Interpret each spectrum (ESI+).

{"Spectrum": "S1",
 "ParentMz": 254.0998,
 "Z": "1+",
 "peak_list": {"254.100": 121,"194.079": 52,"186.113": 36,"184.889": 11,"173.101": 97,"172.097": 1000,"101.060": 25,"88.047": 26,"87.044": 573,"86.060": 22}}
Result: Tentatively 2-[acetyl(2-acetyloxyethyl)amino]ethyl acetate, CC(=O)OCCN(CCOC(C)=O)C(C)=O (C10H17NO5, [M+Na]+). Class: Carboxylic acids and derivatives. Estimated probability 0.65. Elutes at 7.4 min.
Peaks:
87.044 C4H7O2+ loss of C6H10NNaO3
172.097 C8H14NO3+ loss of C2H3NaO2
194.079 C8H13NNaO3+ loss of C2H4O2
254.100 C10H17NNaO5+ precursor
Candidates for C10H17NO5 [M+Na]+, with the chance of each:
65% 2-[acetyl(2-acetyloxyethyl)amino]ethyl acetate, CC(=O)OCCN(CCOC(C)=O)C(C)=O
35% not listed

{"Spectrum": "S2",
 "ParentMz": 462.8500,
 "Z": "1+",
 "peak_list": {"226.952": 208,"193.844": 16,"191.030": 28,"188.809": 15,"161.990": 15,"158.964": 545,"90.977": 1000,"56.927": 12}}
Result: Probably not a sample metabolite as such: salt cluster ion, C4H8O10Cl2Na6K+. Estimated probability 0.87. Elutes at 7.3 min.

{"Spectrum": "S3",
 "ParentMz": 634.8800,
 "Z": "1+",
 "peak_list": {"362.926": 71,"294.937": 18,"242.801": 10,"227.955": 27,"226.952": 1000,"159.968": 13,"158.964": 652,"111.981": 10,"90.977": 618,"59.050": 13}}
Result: Reads as inorganic or metal-containing ion. Estimated probability 0.80. Elutes at 7.4 min.

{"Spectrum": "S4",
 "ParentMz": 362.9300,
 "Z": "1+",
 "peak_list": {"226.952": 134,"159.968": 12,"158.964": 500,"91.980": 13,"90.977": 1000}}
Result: Probably not a sample metabolite as such: salt cluster ion, C2H9O10SNa6+. Estimated probability 0.97. Elutes at 7.5 min.

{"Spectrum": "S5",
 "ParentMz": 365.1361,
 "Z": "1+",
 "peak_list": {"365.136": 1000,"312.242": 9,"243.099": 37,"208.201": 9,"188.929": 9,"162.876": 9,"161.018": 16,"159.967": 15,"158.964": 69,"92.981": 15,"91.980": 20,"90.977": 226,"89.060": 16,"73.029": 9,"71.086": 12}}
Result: The ion is C20H22NaO5+. This ion alone may not settle the call. Elutes at 7.3 min.

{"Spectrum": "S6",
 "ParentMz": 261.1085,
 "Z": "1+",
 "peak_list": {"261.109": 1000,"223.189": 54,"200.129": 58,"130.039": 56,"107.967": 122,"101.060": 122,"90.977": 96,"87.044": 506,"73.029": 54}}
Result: By mass alone: 87.044 C4H7O2+, 73.029 C3H5O2+. Formula candidates: C10H17N2O6+ 0.20. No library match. Elutes at 7.5 min.

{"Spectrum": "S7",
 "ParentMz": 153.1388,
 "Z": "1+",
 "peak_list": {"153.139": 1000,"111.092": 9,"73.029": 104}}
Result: Ion formula probably C9H17N2+. This scan alone may not settle the call. Elutes at 7.4 min.

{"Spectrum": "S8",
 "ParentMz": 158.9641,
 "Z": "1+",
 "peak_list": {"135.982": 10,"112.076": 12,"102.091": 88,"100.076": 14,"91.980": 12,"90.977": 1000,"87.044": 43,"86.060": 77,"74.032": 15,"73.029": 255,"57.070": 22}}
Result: No confident formula. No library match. Elutes at 7.3 min.

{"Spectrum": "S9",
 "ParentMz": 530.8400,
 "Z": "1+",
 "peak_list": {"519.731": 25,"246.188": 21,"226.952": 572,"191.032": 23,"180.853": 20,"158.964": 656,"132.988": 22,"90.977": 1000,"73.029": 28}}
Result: Probably not a sample metabolite as such: salt cluster ion, C5H9O12Cl2Na7K+. Estimated probability 0.85. Elutes at 7.4 min.

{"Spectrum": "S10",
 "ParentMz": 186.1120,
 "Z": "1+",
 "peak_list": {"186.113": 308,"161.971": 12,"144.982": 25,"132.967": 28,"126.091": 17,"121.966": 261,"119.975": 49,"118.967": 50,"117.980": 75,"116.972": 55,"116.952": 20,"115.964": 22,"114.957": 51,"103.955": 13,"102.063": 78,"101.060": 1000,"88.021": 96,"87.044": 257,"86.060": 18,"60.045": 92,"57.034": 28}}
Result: Ion formula probably C9H16NO3+. Estimated probability 0.63. Elutes at 7.4 min.
Peaks:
60.045 C2H6NO+ loss of C7H10O2
87.044 C4H7O2+ loss of C5H9NO
101.060 C5H9O2+ loss of C4H7NO
186.113 C9H16NO3+ precursor

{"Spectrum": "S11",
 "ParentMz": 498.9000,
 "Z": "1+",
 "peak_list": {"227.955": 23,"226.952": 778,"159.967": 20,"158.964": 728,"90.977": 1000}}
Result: Probably not a sample metabolite as such: salt cluster ion, C7H3O10F6Na6+. Estimated probability 0.96. Elutes at 7.5 min.

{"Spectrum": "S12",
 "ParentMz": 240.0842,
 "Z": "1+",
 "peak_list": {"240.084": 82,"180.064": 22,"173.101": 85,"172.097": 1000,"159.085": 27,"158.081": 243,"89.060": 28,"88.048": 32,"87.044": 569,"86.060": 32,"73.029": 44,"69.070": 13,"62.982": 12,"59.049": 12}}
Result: Ion C9H15NNaO5+, likely [M+Na]+ of C9H15NO5; structure open. This ion alone may not settle the call. Estimated probability 0.72. Elutes at 7.4 min.
Peaks:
73.029 C3H5O2+ loss of C6H10NNaO3
87.044 C4H7O2+ loss of C5H8NNaO3
158.081 C7H12NO3+ loss of C2H3NaO2
172.097 C8H14NO3+ loss of CHNaO2
240.084 C9H15NNaO5+ precursor

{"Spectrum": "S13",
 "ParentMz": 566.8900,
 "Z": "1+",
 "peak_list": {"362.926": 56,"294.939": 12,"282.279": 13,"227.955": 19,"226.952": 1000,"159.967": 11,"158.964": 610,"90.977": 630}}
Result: Reads as inorganic or metal-containing ion. Estimated probability 0.80. Elutes at 7.3 min.

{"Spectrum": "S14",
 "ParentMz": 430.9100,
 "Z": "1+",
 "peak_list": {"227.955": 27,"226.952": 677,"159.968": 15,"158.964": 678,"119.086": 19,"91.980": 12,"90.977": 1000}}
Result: Reads as inorganic or metal-containing ion. Estimated probability 0.80. Elutes at 7.3 min.

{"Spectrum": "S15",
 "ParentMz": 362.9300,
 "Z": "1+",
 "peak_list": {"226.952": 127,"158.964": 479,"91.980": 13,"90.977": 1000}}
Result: Probably not a sample metabolite as such: salt cluster ion, C2H9O10SNa6+. Estimated probability 0.97. Elutes at 7.3 min.

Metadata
Sample origin: Homo sapiens
Mass spectrometer: Q Exactive
Time: day 3
Material: oral cavity swab
Extract: ethanol-water (9:1)
Method: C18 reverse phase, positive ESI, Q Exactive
Tags: SEED, untargeted metabolomics, fecal
